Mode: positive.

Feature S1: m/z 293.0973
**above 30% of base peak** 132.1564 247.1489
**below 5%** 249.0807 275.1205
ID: Ion formula probably C10H17N2O8+. This ion alone may not settle the call. Some main peaks are unassigned, so the spectrum may be mixed. tR 4.0 min.

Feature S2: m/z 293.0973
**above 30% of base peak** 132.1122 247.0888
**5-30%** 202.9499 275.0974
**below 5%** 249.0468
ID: Ion formula probably C10H17N2O8+. This ion alone may not settle the call. Some main peaks are unassigned, so the spectrum may be mixed. tR 3.7 min.

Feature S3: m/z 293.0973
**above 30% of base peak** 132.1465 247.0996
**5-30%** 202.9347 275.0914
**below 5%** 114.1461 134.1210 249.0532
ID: Ion formula probably C10H17N2O8+. This ion alone may not settle the call. Some main peaks are unassigned, so the spectrum may be mixed. tR 3.7 min.

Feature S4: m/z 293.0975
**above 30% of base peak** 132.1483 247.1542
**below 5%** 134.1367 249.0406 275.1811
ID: Ion formula probably C10H17N2O8+. This ion alone may not settle the call. Some main peaks are unassigned, so the spectrum may be mixed. tR 3.9 min.

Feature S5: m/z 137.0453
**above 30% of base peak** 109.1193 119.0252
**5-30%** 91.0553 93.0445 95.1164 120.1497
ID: Ion formula probably C4H9O5+. A better scan would help confirm this. Some main peaks are unassigned, so the spectrum may be mixed. tR 3.7 min.

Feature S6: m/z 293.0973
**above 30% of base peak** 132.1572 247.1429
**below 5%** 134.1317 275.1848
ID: Ion formula probably C10H17N2O8+. This ion alone may not settle the call. Some main peaks are unassigned, so the spectrum may be mixed. tR 3.9 min.

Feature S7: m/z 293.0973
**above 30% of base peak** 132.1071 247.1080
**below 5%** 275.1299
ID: Likely metal adduct ion. A better scan would help confirm this. Estimated probability 0.81. tR 3.8 min.

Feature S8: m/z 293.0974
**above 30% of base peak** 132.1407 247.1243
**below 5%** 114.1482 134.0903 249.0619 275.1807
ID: Ion formula probably C10H17N2O8+. This ion alone may not settle the call. Some main peaks are unassigned, so the spectrum may be mixed. tR 4.0 min.

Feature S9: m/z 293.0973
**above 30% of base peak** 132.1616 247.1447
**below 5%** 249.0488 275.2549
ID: Ion formula probably C10H17N2O8+. This ion alone may not settle the call. Some main peaks are unassigned, so the spectrum may be mixed. tR 4.1 min.

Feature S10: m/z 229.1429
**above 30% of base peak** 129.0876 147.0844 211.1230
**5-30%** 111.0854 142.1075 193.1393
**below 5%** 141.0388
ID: Ion formula probably C12H21O4+. A better scan would help confirm this. Some main peaks are unassigned, so the spectrum may be mixed. tR 3.7 min.

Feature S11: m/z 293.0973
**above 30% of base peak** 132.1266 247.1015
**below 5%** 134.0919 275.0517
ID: Ion formula probably C10H17N2O8+. This ion alone may not settle the call. tR 3.8 min.

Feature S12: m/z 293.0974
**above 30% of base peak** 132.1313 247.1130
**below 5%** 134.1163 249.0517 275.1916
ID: Likely metal adduct ion. A better scan would help confirm this. Estimated probability 0.81. tR 4.0 min.

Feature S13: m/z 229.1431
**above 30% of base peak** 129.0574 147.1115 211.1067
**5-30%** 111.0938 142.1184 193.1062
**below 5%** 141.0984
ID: Ion formula probably C12H21O4+. A better scan would help confirm this. Some main peaks are unassigned, so the spectrum may be mixed. tR 3.7 min.

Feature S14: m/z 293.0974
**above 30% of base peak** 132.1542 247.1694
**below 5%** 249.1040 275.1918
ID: Ion formula probably C10H17N2O8+. This ion alone may not settle the call. Some main peaks are unassigned, so the spectrum may be mixed. tR 3.9 min.

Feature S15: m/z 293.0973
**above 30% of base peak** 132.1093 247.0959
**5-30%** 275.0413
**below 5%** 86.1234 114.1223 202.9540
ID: Ion formula probably C10H17N2O8+. This ion alone may not settle the call. tR 3.8 min.

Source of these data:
Organism or sample type: Homo sapiens
Acquired on: LTQ Orbitrap Velos (Thermo Scientific)
Study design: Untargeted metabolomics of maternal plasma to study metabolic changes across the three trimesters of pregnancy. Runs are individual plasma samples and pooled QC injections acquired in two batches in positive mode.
This injection: material: maternal plasma
Data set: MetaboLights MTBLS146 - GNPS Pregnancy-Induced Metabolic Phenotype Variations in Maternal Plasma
